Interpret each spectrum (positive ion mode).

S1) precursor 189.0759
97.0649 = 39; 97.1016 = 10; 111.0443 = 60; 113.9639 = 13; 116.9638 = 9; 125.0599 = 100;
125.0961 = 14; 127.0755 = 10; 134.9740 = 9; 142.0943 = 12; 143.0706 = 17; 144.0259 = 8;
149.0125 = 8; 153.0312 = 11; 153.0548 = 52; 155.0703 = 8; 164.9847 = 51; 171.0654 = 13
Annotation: Precursor loses H2O to 171.0654, 2 H2O to 153.0548, CH2O2 to 143.0706, CH2O2 + H2O to 125.0599. Likely formula C8H12O5 ([M+H]+, ion C8H13O5+). (p = 0.82). Retention 1.0 min.

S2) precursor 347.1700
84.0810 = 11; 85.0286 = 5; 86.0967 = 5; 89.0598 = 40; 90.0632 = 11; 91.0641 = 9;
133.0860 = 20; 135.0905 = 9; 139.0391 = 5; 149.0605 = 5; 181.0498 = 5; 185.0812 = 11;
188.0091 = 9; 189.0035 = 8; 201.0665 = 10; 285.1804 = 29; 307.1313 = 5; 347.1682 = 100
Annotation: Small ions: 89.0598 C4H9O2+, 86.0967 C5H12N+, 85.0286 C4H5O2+, 84.0810 C5H10N+. Retention 1.6 min.

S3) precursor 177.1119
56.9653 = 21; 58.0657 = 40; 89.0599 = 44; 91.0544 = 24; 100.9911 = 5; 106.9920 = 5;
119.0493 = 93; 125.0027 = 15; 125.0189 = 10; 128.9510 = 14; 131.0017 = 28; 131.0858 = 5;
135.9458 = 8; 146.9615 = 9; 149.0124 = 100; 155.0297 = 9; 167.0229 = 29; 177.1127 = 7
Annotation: Fragments: 91.0544 C7H7+, 89.0599 C4H9O2+. Likely formula C8H16O4 ([M+H]+, ion C8H17O4+). Much of the strong signal is not assigned to this ion. Retention 1.6 min.

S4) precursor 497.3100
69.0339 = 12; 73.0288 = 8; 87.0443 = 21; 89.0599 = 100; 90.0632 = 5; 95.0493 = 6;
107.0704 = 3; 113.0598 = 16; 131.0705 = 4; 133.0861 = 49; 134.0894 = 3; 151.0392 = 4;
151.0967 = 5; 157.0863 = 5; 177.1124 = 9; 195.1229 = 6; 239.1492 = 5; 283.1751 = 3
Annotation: Small ions: 89.0599 C4H9O2+, 87.0443 C4H7O2+, 73.0288 C3H5O2+, 69.0339 C4H5O+. Tentative formulas, best first: C27H45O8+, score 0.37. Retention 2.2 min.

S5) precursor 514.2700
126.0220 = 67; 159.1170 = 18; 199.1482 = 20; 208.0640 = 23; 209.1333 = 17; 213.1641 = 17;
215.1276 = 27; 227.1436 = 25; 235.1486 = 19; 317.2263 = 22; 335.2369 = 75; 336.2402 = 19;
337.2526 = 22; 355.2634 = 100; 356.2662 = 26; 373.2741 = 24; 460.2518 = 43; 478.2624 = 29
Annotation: Small ions: 159.1170 C12H15+. Retention 2.7 min.

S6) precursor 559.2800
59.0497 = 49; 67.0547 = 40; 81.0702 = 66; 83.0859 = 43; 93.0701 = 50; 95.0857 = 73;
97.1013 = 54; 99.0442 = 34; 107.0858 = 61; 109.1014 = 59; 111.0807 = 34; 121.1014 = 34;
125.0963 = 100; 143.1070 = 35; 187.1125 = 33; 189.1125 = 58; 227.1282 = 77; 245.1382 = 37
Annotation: Small ions: 109.1014 C8H13+, 107.0858 C8H11+, 97.1013 C7H13+, 95.0857 C7H11+, 81.0702 C6H9+. Tentative formulas, best first: C31H44O7P+, score 0.10. Retention 4.0 min.

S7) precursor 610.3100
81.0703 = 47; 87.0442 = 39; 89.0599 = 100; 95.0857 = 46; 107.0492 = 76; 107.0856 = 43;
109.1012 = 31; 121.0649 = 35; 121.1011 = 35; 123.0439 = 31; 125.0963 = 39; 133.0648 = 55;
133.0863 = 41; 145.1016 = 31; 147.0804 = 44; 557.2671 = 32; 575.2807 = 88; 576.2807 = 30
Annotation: Small ions: 107.0856 C8H11+, 95.0857 C7H11+, 89.0599 C4H9O2+, 87.0442 C4H7O2+, 81.0703 C6H9+. Retention 4.1 min.

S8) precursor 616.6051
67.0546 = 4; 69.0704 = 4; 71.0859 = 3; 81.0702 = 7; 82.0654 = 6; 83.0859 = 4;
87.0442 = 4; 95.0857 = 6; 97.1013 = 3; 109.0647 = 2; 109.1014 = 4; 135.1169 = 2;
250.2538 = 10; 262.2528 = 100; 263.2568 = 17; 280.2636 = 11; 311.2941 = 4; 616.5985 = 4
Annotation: Tentatively the lipid Cer 41:2;O2 (C41H79NO3, [M+H-H2O]+). (p = 0.55). Retention 6.0 min.

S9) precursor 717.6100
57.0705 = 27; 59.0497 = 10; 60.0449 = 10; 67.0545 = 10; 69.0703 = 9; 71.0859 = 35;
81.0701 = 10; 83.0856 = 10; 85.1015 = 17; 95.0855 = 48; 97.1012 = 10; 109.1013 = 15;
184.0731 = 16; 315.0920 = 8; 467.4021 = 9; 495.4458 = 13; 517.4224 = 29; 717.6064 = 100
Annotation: Small ions: 109.1013 C8H13+, 95.0855 C7H11+, 85.1015 C6H13+, 71.0859 C5H11+, 57.0705 C4H9+. Retention 6.8 min.

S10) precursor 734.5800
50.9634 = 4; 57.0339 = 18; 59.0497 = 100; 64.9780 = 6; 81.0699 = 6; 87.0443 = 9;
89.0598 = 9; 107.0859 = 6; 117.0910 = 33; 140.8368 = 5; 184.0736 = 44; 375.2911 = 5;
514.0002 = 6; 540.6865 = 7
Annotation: Small ions: 107.0859 C8H11+, 89.0598 C4H9O2+, 87.0443 C4H7O2+, 59.0497 C3H7O+, 57.0339 C3H5O+. Tentative formulas, best first: C39H81N3O7P+, score 0.14. Retention 6.8 min.

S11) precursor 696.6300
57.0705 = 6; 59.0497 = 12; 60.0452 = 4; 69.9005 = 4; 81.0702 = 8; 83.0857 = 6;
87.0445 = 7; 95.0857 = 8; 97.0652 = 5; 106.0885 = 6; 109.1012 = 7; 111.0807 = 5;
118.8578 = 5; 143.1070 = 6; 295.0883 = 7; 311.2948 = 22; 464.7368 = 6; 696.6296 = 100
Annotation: Tentatively the lipid Cer 44:3;O2 (C44H83NO3, [M+Na]+). This ion alone may not settle the call. (p = 0.57). Retention 7.1 min.

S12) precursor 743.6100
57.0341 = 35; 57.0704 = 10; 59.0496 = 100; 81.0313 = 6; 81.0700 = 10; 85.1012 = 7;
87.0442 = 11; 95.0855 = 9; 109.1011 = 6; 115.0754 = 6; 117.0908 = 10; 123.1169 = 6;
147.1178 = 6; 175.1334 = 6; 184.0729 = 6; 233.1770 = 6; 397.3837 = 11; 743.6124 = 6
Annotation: Small ions: 87.0442 C4H7O2+, 81.0700 C6H9+, 59.0496 C3H7O+, 57.0704 C4H9+, 57.0341 C3H5O+. Retention 7.1 min.

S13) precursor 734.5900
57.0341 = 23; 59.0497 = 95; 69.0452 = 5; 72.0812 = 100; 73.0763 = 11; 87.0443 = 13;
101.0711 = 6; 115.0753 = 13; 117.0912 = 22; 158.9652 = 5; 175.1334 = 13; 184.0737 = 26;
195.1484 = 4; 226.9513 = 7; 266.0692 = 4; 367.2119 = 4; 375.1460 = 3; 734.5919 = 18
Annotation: Small ions: 87.0443 C4H7O2+, 73.0763 C3H9N2+, 72.0812 C4H10N+, 59.0497 C3H7O+, 57.0341 C3H5O+. Retention 7.2 min.

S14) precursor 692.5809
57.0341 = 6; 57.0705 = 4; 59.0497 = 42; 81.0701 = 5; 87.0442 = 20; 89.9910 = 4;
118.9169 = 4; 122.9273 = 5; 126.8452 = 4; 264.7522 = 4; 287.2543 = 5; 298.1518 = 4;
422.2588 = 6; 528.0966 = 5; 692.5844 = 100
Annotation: Small ions: 87.0442 C4H7O2+, 81.0701 C6H9+, 59.0497 C3H7O+, 57.0705 C4H9+, 57.0341 C3H5O+. Retention 7.4 min.

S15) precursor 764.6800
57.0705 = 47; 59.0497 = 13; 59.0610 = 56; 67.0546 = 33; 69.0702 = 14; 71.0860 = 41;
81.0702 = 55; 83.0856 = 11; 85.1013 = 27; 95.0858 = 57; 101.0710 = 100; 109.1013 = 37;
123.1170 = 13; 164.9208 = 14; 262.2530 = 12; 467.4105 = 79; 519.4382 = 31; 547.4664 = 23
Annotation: Small ions: 101.0710 C4H9N2O+, 95.0858 C7H11+, 81.0702 C6H9+, 59.0610 C2H7N2+, 57.0705 C4H9+. Retention 7.5 min.

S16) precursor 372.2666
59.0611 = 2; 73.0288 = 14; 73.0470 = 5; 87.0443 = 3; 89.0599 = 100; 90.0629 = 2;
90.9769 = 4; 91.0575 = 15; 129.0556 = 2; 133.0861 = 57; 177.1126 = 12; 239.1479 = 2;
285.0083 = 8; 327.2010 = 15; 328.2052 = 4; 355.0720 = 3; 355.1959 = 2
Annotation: Small ions: 89.0599 C4H9O2+, 73.0288 C3H5O2+. Retention 8.4 min.

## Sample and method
Source: Homo sapiens
Mass spectrometer: Q Exactive
Run details: extract: ethanol-water (9:1); material: feces; time: day 2; method: C18 reverse phase, positive ESI, Q Exactive
Tags: SEED, untargeted metabolomics, fecal
